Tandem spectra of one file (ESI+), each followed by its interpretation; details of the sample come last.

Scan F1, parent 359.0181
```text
107.048  7 (C7H7O+)
125.029  8
130.062  7
142.064  27 (C10H8N+)
144.043  21 (C9H6NO+)
145.060  9 (C5H9N2O3+)
155.067  7
162.062  8
169.056  9
173.071  17 (C10H9N2O+)
198.080  7
199.061  19 (C10H15S2+)
199.085  15
215.082  13
217.095  11
226.073  28
227.083  100 (C10H15N2O2S+)
228.085  17
243.078  7
244.081  10
245.090  7
246.135  8
```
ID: Best ion formula, uncertain: C13H15N2O4S3+. Observed at 4.9 min.
Structure candidates for C13H14N2O4S3 [M+H]+, most likely first: CN1C(=O)C23CC4=CC=CC(O)C4N2C(=O)C1(CO)SSS3 0.38 | other 0.62

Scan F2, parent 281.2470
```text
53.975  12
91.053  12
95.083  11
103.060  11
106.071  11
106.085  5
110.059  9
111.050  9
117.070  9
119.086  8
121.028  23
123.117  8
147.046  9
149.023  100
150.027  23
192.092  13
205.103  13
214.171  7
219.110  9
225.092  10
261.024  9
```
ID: Small ions: 123.117 C9H15+. Observed at 7.3 min.

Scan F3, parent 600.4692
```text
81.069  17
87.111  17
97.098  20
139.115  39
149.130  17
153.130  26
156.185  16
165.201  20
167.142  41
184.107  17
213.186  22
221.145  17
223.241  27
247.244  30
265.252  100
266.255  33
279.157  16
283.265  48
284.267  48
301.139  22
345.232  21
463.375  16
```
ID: Composition C30H66NO10+; not identified further. A better scan would help confirm this. Observed at 7.6 min.

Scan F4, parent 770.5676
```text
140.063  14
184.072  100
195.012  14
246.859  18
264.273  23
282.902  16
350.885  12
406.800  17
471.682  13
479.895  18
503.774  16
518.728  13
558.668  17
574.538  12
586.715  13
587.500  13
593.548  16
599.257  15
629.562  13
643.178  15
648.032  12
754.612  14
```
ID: Best ion formula, uncertain: C43H81NO8P+. Much of the strong signal is not assigned to this ion. Observed at 13.4 min.

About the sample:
Source given for the study: Homo sapiens
MS platform: maXis
Study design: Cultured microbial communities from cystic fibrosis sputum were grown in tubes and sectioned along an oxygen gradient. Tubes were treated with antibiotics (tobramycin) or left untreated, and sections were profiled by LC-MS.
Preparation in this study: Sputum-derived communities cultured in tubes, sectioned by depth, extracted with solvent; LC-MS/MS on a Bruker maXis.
Material: sputum culture section
Treatment: untreated
Data set: 3D WinCF Tubes
Keywords: cystic fibrosis
Repository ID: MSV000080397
